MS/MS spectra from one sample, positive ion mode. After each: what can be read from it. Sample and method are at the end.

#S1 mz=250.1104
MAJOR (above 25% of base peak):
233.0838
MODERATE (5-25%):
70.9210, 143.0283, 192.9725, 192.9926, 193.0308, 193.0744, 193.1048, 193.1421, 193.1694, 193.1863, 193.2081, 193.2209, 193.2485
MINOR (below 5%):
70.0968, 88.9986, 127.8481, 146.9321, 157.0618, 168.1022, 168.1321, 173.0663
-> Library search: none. Ranked ion formulas (unconfirmed): C10H20NO4S+, score 0.12. Mass differences fit NH3 to 233.0838. RT = 3.9 min

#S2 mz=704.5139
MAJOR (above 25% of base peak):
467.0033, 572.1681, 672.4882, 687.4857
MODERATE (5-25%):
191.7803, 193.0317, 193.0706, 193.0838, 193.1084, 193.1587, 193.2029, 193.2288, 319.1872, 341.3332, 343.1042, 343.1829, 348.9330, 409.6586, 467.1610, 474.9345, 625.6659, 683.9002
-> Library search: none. No formula scored well. Mass differences fit NH3 to 687.4857, CH4O to 672.4882. RT = 10.6 min

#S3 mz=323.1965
MAJOR (above 25% of base peak):
168.1016 [C9H14NO2+], 305.1855 [C17H25N2O3+]
MODERATE (5-25%):
108.0803 [C7H10N+], 143.0457 [C5H7N2O3+], 191.7846, 193.0497 [C10H9O4+], 193.0797, 193.1292, 193.1908, 193.2182, 193.2385, 262.7050, 319.0936, 319.2595
-> Tentative composition C17H27N2O4+. RT = 6.7 min

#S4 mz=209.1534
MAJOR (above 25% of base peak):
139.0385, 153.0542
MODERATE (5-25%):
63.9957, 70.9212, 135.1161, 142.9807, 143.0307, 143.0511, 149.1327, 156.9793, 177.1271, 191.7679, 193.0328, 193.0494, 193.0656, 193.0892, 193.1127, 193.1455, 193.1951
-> Tentative composition C13H21O2+. This spectrum alone may not be enough to confirm it. Much of the strong signal is not assigned to this ion. RT = 8.7 min

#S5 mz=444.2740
MAJOR (above 25% of base peak):
351.2315 [C24H31O2+], 426.2628 [C26H36NO4+]
MODERATE (5-25%):
143.0275, 193.0639 [C14H9O+], 193.1152, 262.7060, 333.2198 [C24H29O+], 341.3948, 343.1253, 408.2521 [C26H34NO3+]
MINOR (below 5%):
192.9936, 193.0136 [C9H5O5+], 193.0302, 193.1368, 193.1509, 193.1691, 193.1848, 193.2444, 209.1323, 319.1067, 319.2172, 353.1913
-> Ion C26H38NO5+, likely [M+H]+ of C26H37NO5; structure open. RT = 8.7 min

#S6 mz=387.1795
MAJOR (above 25% of base peak):
119.0487 [C8H7O+], 127.0387 [C6H7O3+], 233.0803 [C13H13O4+], 245.0803 [C14H13O4+], 263.0910 [C14H15O5+], 265.1066 [C14H17O5+], 281.1017 [C14H17O6+], 341.3907
MODERATE (5-25%):
137.0595 [C8H9O2+], 143.0329, 145.0495 [C6H9O4+], 191.7675, 192.9767, 193.0135 [C9H5O5+], 193.0485 [C10H9O4+], 193.0938, 193.1427, 193.1702, 193.2199, 307.6769, 341.3338, 343.1142
-> Ion C22H27O6+, likely [M+H]+ of C22H26O6; structure open. RT = 9.5 min.
Candidates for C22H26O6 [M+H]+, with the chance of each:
- Cc1ccc(C2OC3COC(c4ccc(C)cc4)OC3C(C(O)CO)O2)cc1, p=10%
- Cc1ccc(COC2OC3COC(c4ccc(C)cc4)OC3C(O)C2O)cc1, p=5%
- none of these, p=85%

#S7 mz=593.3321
MAJOR (above 25% of base peak):
303.1702 [C17H23N2O3+], 468.2482 [C26H34N3O5+]
MODERATE (5-25%):
180.1013 [C10H14NO2+], 191.7832, 193.0051, 193.0726, 193.1227 [C12H17O2+], 193.1635, 193.2438, 262.7048, 341.4013, 343.1282 [C18H19N2O5+], 344.1731 [C19H24N2O4+•], 467.0337, 474.9266, 572.1795
MINOR (below 5%):
192.9852, 193.0419, 193.1985, 307.7077, 348.9286, 469.2566 [C28H37O6+]
-> Ion C33H45N4O6+, likely [M+H]+ of C33H44N4O6; structure open. Class: Tetrapyrroles and derivatives. RT = 9.4 min.
Candidates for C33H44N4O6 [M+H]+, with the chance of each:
- Urobilinogen, CCC1=C(C)C(Cc2[nH]c(Cc3[nH]c(CC4NC(=O)C(C)=C4CC)c(C)c3CCC(=O)O)c(CCC(=O)O)c2C)NC1=O, p=47%
- CCc1c(O)[nH]c(Cc2[nH]c(Cc3[nH]c(Cc4[nH]c(O)c(C)c4CC)c(C)c3CCC(=O)O)c(CCC(=O)O)c2C)c1C, p=4%
- none of these, p=49%

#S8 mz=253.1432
MAJOR (above 25% of base peak):
217.1219 [C14H17O2+], 235.1321 [C14H19O3+]
MODERATE (5-25%):
98.9836, 121.1008 [C9H13+], 143.0279, 176.9881, 192.9790, 193.0408, 193.0880, 193.1055, 193.1168, 193.1372, 193.1716
-> Ion C14H21O4+, likely [M+H]+ of C14H20O4; structure open. RT = 6.0 min

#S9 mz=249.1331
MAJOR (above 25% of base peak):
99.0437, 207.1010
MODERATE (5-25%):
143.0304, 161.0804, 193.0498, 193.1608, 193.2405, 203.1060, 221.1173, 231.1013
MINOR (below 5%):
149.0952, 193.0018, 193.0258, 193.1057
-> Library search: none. No formula scored well. RT = 7.0 min

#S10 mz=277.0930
MAJOR (above 25% of base peak):
114.0657 [C4H8N3O+]
MODERATE (5-25%):
143.0279, 173.0634, 193.0809, 193.1157, 193.1658, 193.2274, 235.1692
MINOR (below 5%):
70.9211, 76.9177, 193.0523, 193.1272, 193.1939, 193.2102, 201.8586
-> Tentative composition C12H13N4O4+. RT = 1.2 min

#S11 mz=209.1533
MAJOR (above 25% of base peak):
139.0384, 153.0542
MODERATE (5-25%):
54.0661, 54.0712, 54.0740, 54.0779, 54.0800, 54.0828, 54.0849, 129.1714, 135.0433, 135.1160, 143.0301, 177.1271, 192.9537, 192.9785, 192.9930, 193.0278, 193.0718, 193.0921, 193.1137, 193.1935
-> Tentative composition C13H21O2+. Much of the strong signal is not assigned to this ion. RT = 9.6 min

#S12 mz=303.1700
MAJOR (above 25% of base peak):
243.1484 [C15H19N2O+]
MODERATE (5-25%):
143.0350, 166.0858 [C9H12NO2+], 191.7693, 193.0492, 193.0807, 193.1251, 193.1899, 193.2377, 267.1490 [C17H19N2O+], 285.1593 [C17H21N2O2+], 288.1408
MINOR (below 5%):
148.0755 [C9H10NO+], 180.1012, 193.1000, 193.1502
-> Ion C17H23N2O3+, likely [M+H]+ of C17H22N2O3; structure open. RT = 8.8 min

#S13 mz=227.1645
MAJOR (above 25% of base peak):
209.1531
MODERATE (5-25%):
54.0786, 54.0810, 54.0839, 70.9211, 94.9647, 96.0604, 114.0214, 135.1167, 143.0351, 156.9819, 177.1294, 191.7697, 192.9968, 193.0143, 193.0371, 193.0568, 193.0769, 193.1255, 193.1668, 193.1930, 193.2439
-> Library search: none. Ranked ion formulas (unconfirmed): C13H23O3+, score 0.21. Mass differences fit H2O to 209.1531. RT = 7.3 min

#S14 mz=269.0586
MAJOR (above 25% of base peak):
180.0109 [C8H6NO2S+]
MODERATE (5-25%):
65.9671, 143.0314, 168.1289, 170.9687, 173.0679, 193.0900, 193.1070, 193.1193, 193.1394, 193.1756, 193.2028, 193.2294, 211.0759, 240.8394, 248.0433, 252.0300
MINOR (below 5%):
149.0366 [C4H9N2O2S+], 219.8197
-> Tentative composition C11H13N2O4S+. RT = 4.4 min

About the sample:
Organism or sample type: Homo sapiens
Instrument: LTQ Orbitrap
Material: urine
Treatment: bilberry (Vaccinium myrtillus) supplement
Method: positive ionization, DDA, LTQ Orbitrap
Time: 360 min
Study: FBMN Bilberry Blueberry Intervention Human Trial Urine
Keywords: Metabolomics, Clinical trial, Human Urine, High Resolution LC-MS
